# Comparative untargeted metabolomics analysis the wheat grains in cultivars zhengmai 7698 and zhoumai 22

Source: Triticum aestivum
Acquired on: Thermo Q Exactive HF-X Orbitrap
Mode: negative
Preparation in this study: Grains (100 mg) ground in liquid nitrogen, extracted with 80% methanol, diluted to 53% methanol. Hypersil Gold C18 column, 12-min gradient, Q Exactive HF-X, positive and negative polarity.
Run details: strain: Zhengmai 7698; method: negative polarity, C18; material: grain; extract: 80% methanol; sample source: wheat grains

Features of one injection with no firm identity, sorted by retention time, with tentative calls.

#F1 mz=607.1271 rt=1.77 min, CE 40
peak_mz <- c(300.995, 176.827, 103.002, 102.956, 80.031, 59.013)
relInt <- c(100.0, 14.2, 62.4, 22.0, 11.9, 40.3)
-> No confident formula. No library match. The spectrum may be mixed.

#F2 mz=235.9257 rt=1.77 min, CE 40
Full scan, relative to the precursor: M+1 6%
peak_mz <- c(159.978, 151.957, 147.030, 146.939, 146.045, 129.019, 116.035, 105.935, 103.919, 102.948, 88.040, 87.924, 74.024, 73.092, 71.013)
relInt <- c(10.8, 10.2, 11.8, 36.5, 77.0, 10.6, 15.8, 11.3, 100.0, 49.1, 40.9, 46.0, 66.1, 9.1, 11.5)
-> Reads as inorganic or metal-containing ion. A better scan would help confirm this.

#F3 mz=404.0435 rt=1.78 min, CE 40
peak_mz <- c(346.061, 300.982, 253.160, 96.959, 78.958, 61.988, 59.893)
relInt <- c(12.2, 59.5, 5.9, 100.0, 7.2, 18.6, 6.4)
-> Reads as inorganic or metal-containing ion.

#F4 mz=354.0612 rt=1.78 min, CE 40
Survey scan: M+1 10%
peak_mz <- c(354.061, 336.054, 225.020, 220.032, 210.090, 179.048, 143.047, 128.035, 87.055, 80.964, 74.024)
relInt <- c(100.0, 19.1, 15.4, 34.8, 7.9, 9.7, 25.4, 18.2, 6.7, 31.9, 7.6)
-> No confident formula. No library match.

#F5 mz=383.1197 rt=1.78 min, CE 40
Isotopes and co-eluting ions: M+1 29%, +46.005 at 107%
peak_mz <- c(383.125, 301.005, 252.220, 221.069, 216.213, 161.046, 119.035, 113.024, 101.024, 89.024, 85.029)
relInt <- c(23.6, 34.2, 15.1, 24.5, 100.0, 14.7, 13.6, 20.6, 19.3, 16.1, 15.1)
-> Tentative composition C14H23O12-. A better scan would help confirm this. Much of the strong signal is not assigned to this ion.

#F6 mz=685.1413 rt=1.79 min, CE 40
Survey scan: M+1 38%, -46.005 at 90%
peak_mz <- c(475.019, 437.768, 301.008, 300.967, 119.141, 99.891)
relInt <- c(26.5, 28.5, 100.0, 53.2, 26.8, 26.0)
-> Tentative composition C32H29O17-. A better scan would help confirm this. Much of the strong signal is not assigned to this ion.

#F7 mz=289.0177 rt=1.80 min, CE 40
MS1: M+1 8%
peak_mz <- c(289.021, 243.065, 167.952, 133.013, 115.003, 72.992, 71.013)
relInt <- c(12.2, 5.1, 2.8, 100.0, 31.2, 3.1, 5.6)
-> Tentative composition C10H9O10-.
Assigned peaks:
289.021 precursor
133.013 C4H5O5-
115.003 C4H3O4-
71.013 C3H3O2-
Candidates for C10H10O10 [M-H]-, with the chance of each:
10% O=CCC1(O)CC(=O)OC(C(=O)O)CC(=O)OOC1=O
4% 1,4,7,10,13-pentaoxacyclopentadecane-2,5,8,11,14-pentone, O=C1COC(=O)COC(=O)COC(=O)COC(=O)CO1
86% none of these

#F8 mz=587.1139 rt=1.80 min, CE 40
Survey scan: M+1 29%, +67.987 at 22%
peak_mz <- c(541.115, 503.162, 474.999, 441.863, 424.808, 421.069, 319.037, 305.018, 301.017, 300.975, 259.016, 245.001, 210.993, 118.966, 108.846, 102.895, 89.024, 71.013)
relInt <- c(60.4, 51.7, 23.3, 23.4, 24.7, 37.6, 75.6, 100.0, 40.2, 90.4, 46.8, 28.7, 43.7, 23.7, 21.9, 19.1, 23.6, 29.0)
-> No confident formula. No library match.

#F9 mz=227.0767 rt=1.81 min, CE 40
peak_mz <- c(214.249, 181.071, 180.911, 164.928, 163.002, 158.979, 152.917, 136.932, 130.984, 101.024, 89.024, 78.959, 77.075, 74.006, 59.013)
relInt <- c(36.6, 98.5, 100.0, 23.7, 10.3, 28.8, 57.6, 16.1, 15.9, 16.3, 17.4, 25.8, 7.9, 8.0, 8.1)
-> The ion is C7H15O8-. Much of the strong signal is not assigned to this ion. The spectrum may be mixed.

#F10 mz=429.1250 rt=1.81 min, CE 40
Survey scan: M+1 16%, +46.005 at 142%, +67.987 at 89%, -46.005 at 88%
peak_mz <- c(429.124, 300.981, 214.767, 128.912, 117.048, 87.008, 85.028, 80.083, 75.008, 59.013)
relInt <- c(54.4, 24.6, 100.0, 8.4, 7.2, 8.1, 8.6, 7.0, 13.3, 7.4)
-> Tentative composition C15H25O14-. A better scan would help confirm this. Much of the strong signal is not assigned to this ion.

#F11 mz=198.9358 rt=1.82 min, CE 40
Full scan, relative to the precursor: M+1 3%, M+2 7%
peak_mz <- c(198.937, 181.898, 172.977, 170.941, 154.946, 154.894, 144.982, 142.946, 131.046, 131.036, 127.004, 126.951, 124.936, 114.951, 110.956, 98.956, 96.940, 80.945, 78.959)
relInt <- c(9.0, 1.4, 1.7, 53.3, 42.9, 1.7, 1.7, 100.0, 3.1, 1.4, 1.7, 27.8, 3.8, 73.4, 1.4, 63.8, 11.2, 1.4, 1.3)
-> Reads as inorganic or metal-containing ion.

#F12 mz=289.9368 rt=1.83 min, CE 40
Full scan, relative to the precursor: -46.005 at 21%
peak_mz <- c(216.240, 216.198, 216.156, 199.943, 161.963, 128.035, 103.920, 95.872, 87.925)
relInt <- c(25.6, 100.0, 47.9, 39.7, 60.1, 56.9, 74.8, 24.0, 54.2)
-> Reads as inorganic or metal-containing ion. A better scan would help confirm this.

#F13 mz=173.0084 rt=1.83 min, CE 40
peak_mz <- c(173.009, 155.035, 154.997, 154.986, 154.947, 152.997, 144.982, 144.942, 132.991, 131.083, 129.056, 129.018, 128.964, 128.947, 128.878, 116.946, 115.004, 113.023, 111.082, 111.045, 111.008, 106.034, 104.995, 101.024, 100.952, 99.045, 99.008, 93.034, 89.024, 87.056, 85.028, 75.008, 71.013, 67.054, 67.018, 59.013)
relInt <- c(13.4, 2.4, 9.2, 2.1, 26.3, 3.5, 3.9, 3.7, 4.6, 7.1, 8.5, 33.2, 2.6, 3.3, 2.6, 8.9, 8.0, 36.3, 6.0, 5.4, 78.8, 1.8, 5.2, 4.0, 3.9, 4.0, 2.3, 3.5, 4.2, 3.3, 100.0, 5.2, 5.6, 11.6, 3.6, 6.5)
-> Tentative composition C6H5O6-. Another ion of the same compound would help confirm this. The spectrum may be mixed.
Assigned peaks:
173.009 precursor
129.018 C5H5O4- (loss of CO2)
115.004 C4H3O4- (loss of C2H2O2)
111.008 C5H3O3- (loss of CH2O3)
89.024 C3H5O3- (loss of C3O3)
85.028 C4H5O2- (loss of C2O4)
75.008 C2H3O3- (loss of C4H2O3)
71.013 C3H3O2-
59.013 C2H3O2-

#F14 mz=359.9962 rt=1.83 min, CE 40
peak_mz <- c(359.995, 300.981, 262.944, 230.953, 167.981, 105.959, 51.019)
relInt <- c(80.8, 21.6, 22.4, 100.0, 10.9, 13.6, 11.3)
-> Reads as inorganic or metal-containing ion.

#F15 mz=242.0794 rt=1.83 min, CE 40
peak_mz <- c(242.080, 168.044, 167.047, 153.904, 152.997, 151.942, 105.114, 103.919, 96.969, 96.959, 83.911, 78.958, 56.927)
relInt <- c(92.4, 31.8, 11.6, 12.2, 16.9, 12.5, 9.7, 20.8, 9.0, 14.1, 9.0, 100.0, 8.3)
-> Neutral losses: C2H5NO2 to 167.047. No confident formula. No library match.
